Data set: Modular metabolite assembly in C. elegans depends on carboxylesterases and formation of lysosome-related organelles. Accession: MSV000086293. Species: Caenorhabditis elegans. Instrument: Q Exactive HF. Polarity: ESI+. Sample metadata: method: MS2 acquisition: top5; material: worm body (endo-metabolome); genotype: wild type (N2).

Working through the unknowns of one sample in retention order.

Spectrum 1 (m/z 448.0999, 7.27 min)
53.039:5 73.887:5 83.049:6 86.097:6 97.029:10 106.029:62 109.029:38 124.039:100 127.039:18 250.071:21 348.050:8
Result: Fragments with one fitting formula: 127.039 C6H7O3+, 124.039 C6H6NO2+, 109.029 C6H5O2+, 97.029 C5H5O2+, 86.097 C5H12N+, 83.049 C5H7O+.

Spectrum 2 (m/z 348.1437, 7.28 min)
55.055:13[C4H7+] 100.040:7[C4H6NO2+] 101.024:19[C4H5O3+] 106.029:12[C6H4NO+] 109.029:5[C6H5O2+] 113.060:10[C6H9O2+] 119.049:8[C8H7O+] 124.040:14[C6H6NO2+] 136.076:100[C8H10NO+] 190.086:4[C11H12NO2+] 190.122:12[C12H16NO+] 200.071:12[C12H10NO2+] 218.081:76[C12H12NO3+] 236.092:21[C12H14NO4+]
Result: Ion formula probably C18H22NO6+.

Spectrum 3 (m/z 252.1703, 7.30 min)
115.040:2 121.065:6[C8H9O+] 206.129:13[C11H16N3O+ loss of C2H6O] 220.097:4 220.144:8[C12H18N3O+ loss of CH4O] 221.152:42[C12H19N3O+•] 222.160:8[C12H20N3O+ loss of CH2O] 252.170:100[precursor]
Result: Ion formula probably C13H22N3O2+. Another ion of the same compound would help confirm this.

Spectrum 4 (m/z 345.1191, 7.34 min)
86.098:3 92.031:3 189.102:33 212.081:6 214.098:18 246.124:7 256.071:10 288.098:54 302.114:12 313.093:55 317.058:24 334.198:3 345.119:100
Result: Likely formula C16H16N4O5 ([M+H]+, ion C16H17N4O5+).

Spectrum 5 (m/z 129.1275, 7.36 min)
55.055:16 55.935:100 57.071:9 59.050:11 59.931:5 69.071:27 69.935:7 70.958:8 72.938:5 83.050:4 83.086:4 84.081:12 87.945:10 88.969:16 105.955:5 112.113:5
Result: Fragments with one fitting formula: 84.081 C5H10N+, 69.071 C5H9+, 59.050 C3H7O+, 57.071 C4H9+.

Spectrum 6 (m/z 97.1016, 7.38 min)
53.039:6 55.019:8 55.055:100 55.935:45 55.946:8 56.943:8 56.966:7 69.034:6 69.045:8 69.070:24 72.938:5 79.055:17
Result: Precursor loses C2H4 to 69.070, C3H6 to 55.055. Fragments with one fitting formula: 69.070 C5H9+, 53.039 C4H5+.

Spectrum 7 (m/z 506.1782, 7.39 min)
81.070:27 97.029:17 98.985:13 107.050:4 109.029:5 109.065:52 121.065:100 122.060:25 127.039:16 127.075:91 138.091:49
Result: Candidate ion formulas, none certain: C26H29NNaO8+ 0.37. Fragments with one fitting formula: 138.091 C8H12NO+, 127.075 C7H11O2+, 127.039 C6H7O3+, 122.060 C7H8NO+, 121.065 C8H9O+, 109.065 C7H9O+, 109.029 C6H5O2+, 97.029 C5H5O2+, 81.070 C6H9+.

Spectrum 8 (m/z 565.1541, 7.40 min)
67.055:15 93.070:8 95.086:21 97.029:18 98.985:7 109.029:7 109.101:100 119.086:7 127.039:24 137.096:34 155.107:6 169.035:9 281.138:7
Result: Fragments with one fitting formula: 137.096 C9H13O+, 127.039 C6H7O3+, 119.086 C9H11+, 109.101 C8H13+, 109.029 C6H5O2+, 97.029 C5H5O2+, 95.086 C7H11+, 93.070 C7H9+, 67.055 C5H7+.

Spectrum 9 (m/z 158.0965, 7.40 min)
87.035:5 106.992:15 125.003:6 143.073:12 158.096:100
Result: Ion formula probably C11H12N+.

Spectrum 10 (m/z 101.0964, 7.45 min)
55.055:68[C4H7+ loss of C2H6O] 59.050:9[C3H7O+ loss of C3H6] 73.011:10 83.086:100[C6H11+ loss of H2O] 101.096:21[precursor]
Result: Likely formula C6H12O ([M+H]+, ion C6H13O+).

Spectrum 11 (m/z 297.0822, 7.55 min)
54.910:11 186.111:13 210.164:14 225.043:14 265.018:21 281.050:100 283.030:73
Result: Reads as siloxane background ion.

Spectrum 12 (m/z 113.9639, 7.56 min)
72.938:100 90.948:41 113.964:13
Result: Likely iron adduct ion: FeC2H4NO+.

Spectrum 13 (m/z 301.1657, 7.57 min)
81.045:23[C4H5N2+] 120.081:12[C8H10N+] 122.071:54[C6H8N3+] 123.079:8[C6H9N3+•] 124.087:25[C6H10N3+] 180.102:17[C10H14NO2+] 241.144:4 301.166:100[precursor]
Result: Likely formula C16H21N4O2 ([M]+, ion C16H21N4O2+).
Ranked candidates for C16H21N4O2 [M]+: CC(=O)OCCc1ccc[n+](Cc2cnc(C)nc2N)c1C (in silico) 16%; other 84%

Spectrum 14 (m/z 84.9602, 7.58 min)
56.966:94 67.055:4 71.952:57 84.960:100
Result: Reads as inorganic or metal-containing ion.

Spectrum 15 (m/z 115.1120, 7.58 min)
55.055:100[C4H7+ loss of C3H8O] 55.935:28 57.071:5[C4H9+ loss of C3H6O] 59.050:72[C3H7O+ loss of C4H8] 69.071:13[C5H9+ loss of C2H6O] 72.938:50 73.066:5[C4H9O+ loss of C3H6] 73.938:41 74.938:21 90.948:19 91.949:19 92.037:6 92.949:5 97.102:8[C7H13+ loss of H2O] 115.112:4[precursor]
Result: Likely formula C7H14O ([M+H]+, ion C7H15O+).
Ranked candidates for C7H14O [M+H]+: 5-Methyl-2-hexanone, CC(=O)CCC(C)C 20%; Heptanal, CCCCCCC=O 9%; 4-methyl-2-hexanone, CCC(C)CC(C)=O 6%; 3-Heptanone, CCCCC(=O)CC 5%; 5-Methylhexan-3-one, CCC(=O)CC(C)C 3%; other 57%

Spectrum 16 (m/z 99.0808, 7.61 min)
53.039:5[C4H5+ loss of C2H6O] 55.055:18[C4H7+ loss of C2H4O] 56.966:7 57.936:7 79.055:26 81.070:100[C6H9+ loss of H2O] 87.005:6 88.005:6 99.081:28[precursor]
Result: Likely formula C6H10O ([M+H]+, ion C6H11O+).
Ranked candidates for C6H10O [M+H]+: Cyclohexanone, O=C1CCCCC1 10%; other 90%

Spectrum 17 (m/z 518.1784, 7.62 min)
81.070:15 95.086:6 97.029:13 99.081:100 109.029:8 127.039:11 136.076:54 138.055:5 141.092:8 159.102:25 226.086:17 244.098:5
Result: Fragments with one fitting formula: 141.092 C8H13O2+, 136.076 C8H10NO+, 127.039 C6H7O3+, 109.029 C6H5O2+, 99.081 C6H11O+, 97.029 C5H5O2+, 95.086 C7H11+, 81.070 C6H9+. Often a marker: 136.076 (tyrosine immonium); isomers are possible.

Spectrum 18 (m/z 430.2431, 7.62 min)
81.070:6[C6H9+] 102.092:4[C5H12NO+] 115.039:9[C5H7O3+] 123.117:32[C9H15+] 159.065:16[C7H11O4+] 176.092:5[C7H14NO4+] 216.123:100[C10H18NO4+] 242.138:5 430.243:4[precursor]
Result: Tentatively COC(=O)CCC(=O)OCCN1C(C)(C)CC(OC(=O)CCC(=O)OC)CC1(C)C or a related isomer (C21H35NO8, [M+H]+).
Ranked candidates for C21H35NO8 [M+H]+: COC(=O)CCC(=O)OCCN1C(C)(C)CC(OC(=O)CCC(=O)OC)CC1(C)C 46%; other 54%

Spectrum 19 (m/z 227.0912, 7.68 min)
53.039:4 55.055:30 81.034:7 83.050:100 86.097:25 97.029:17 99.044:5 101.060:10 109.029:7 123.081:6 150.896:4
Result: Fragments with one fitting formula: 123.081 C8H11O+, 109.029 C6H5O2+, 101.060 C5H9O2+, 99.044 C5H7O2+, 97.029 C5H5O2+, 83.050 C5H7O+, 81.034 C5H5O+.
